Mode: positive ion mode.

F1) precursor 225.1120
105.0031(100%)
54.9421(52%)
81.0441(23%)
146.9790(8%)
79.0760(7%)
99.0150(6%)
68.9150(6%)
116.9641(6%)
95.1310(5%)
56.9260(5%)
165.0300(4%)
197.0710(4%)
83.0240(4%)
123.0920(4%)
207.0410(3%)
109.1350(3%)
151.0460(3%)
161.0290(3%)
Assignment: The ion is C12H17O4+. A better scan would help confirm this. Much of the strong signal is not assigned to this ion. Retention 546 s.

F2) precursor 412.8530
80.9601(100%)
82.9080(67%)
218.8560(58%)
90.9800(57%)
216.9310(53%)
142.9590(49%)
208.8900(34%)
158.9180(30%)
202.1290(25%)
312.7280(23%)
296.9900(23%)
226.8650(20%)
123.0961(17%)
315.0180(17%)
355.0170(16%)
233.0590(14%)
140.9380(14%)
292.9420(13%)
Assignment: Reads as inorganic or metal-containing ion. Retention 544 s.

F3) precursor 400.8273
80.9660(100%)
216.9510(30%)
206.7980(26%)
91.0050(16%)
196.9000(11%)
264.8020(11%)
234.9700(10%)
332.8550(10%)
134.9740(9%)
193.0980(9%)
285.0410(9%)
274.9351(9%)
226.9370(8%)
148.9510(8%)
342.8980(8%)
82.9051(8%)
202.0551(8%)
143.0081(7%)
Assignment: Reads as inorganic or metal-containing ion. Retention 543 s.

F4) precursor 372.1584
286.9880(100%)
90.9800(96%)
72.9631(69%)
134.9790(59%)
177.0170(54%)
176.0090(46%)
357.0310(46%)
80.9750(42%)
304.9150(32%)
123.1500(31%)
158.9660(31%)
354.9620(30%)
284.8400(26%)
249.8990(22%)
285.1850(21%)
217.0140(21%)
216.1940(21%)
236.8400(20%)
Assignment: The ion is C19H23ClN5O+. A better scan would help confirm this. Much of the strong signal is not assigned to this ion. Retention 545 s.

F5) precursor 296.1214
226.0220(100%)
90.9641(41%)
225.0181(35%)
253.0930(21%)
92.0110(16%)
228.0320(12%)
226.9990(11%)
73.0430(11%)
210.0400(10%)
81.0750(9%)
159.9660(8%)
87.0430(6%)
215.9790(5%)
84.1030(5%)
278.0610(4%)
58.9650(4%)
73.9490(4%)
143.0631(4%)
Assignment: Best ion formula, uncertain: C17H18N3S+. Much of the strong signal is not assigned to this ion. Retention 546 s.

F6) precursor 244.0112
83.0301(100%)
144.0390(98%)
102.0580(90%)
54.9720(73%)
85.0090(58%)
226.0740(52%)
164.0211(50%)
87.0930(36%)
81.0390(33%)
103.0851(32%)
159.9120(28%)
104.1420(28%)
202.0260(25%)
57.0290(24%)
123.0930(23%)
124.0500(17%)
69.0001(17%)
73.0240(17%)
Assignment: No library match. No formula scored well. Retention 546 s.

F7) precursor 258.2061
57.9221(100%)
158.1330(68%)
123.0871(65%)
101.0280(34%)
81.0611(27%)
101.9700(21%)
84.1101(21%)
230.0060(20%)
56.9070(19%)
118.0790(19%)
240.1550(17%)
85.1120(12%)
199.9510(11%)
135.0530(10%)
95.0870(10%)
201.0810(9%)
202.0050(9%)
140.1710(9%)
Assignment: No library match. No formula scored well. Retention 544 s.

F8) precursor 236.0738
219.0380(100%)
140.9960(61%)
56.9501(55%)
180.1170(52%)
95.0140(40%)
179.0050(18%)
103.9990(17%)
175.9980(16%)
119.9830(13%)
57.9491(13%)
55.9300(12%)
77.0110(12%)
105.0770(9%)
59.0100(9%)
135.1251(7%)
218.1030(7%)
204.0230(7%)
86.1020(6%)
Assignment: The ion is C12H14NO2S+. A better scan would help confirm this. Retention 543 s.

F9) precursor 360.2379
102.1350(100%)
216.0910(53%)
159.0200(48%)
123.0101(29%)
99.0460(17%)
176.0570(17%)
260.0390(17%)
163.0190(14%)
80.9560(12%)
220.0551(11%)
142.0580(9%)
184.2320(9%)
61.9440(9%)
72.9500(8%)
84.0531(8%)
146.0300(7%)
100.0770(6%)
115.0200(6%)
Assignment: Best ion formula, uncertain: C18H34NO6+. A better scan would help confirm this. Much of the strong signal is not assigned to this ion. Retention 546 s.

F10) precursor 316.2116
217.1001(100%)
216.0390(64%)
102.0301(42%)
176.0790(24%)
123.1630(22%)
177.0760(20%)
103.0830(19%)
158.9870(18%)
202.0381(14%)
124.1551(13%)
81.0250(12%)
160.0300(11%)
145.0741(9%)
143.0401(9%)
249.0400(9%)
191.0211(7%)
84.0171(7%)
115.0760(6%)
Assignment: The ion is C16H30NO5+. A better scan would help confirm this. Much of the strong signal is not assigned to this ion. Retention 543 s.

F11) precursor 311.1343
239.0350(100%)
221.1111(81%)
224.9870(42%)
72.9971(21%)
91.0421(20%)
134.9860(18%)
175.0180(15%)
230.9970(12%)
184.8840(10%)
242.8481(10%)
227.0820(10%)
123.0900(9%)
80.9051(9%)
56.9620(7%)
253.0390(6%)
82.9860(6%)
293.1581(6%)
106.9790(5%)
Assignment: Reads as siloxane background ion. A better scan would help confirm this. Retention 546 s.

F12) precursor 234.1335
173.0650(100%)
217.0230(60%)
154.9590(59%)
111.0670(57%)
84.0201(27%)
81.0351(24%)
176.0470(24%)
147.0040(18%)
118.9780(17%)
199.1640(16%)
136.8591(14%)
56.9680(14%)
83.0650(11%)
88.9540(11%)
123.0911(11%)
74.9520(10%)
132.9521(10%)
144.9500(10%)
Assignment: Best ion formula, uncertain: C10H20NO5+. Much of the strong signal is not assigned to this ion. Retention 543 s.

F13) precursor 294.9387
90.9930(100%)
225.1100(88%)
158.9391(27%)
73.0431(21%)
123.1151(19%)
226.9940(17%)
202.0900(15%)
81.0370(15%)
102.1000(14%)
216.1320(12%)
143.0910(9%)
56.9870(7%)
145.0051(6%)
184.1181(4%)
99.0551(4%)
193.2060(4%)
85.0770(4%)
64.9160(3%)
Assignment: Likely salt cluster ion: C4O4F6Na3+. A better scan would help confirm this. Retention 546 s.

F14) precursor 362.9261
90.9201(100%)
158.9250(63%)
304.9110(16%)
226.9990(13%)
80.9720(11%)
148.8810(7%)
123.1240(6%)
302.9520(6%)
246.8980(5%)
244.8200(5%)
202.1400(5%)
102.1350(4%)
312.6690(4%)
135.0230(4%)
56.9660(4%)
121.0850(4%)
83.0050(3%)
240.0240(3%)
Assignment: Likely salt cluster ion: C5H5O10Na6+. A better scan would help confirm this. Retention 543 s.

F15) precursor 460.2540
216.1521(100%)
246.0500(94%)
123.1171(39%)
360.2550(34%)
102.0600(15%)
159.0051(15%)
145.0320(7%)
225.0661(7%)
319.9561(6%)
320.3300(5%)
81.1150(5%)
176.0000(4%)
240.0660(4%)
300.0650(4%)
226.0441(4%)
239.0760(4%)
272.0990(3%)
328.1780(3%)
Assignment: Best ion formula, uncertain: C22H38NO9+. A better scan would help confirm this. Retention 546 s.

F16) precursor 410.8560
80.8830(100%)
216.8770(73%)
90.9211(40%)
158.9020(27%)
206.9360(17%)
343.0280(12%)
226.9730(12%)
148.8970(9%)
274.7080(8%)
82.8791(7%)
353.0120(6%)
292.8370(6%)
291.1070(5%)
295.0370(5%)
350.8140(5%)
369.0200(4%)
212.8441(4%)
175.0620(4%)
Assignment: Reads as inorganic or metal-containing ion. Retention 546 s.

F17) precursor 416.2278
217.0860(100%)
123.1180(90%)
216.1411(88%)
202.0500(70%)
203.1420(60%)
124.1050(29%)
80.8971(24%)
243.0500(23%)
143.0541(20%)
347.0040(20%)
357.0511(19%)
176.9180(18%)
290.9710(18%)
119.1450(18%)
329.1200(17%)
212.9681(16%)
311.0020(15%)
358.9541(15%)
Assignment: The ion is C20H34NO8+. A better scan would help confirm this. Retention 543 s.

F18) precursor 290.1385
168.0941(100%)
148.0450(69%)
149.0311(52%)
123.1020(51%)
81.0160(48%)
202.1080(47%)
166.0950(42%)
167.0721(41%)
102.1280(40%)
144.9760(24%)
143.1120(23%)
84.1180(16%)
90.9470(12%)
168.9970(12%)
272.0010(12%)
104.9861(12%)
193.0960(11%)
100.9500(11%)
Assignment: Best ion formula, uncertain: C16H20NO4+. Much of the strong signal is not assigned to this ion. Retention 547 s.

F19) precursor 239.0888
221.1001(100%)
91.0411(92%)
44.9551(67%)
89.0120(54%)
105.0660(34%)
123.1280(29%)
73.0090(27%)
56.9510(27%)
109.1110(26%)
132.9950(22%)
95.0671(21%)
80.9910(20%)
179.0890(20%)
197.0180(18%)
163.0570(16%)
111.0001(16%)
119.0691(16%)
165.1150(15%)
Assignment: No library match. No formula scored well. Retention 544 s.

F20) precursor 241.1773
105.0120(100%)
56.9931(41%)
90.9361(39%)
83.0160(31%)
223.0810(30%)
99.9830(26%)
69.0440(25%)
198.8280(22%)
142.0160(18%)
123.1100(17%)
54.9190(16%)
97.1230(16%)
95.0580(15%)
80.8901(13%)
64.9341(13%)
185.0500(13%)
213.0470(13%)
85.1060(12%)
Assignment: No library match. No formula scored well. Retention 544 s.

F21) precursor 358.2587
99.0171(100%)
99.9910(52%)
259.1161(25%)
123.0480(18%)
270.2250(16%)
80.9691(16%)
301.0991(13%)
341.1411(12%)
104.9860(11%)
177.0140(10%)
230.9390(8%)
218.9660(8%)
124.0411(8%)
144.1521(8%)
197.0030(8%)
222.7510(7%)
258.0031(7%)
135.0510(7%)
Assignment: Best ion formula, uncertain: C19H36NO5+. A better scan would help confirm this. Much of the strong signal is not assigned to this ion. Retention 544 s.

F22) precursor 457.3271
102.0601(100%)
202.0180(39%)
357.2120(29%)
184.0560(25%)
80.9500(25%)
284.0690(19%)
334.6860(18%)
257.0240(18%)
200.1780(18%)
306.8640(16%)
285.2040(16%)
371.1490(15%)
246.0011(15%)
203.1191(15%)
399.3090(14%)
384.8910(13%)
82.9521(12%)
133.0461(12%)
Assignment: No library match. No formula scored well. Retention 545 s.

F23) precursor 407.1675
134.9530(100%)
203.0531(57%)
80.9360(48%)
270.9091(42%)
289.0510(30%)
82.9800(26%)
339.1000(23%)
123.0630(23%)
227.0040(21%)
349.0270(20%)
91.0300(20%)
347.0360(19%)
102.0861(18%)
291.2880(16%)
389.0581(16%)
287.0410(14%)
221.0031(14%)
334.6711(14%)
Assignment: Best ion formula, uncertain: C19H28NaO8+. Retention 545 s.

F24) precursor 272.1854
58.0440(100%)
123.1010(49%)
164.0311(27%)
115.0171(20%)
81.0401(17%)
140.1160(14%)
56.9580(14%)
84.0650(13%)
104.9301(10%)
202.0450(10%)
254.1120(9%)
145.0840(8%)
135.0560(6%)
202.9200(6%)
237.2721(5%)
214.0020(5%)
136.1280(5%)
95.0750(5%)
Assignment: The ion is C14H26NO4+. A better scan would help confirm this. Much of the strong signal is not assigned to this ion. Retention 546 s.

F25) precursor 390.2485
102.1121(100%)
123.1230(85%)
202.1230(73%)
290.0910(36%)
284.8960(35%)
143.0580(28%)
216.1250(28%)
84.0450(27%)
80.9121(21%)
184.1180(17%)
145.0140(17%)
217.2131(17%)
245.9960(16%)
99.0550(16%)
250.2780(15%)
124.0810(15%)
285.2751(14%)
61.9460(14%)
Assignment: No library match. No formula scored well. Retention 544 s.

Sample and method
Organism or sample type: Homo sapiens
MS platform: Orbitrap Eclipse
Study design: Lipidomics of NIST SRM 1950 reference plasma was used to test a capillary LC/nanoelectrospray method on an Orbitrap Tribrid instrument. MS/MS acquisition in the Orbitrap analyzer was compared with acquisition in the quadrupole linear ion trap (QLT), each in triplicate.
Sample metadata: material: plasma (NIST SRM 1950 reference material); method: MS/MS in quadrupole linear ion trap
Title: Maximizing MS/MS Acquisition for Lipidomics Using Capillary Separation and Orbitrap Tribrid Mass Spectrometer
Tags: lipidomics, nanoLC, tribrid instrument
Repository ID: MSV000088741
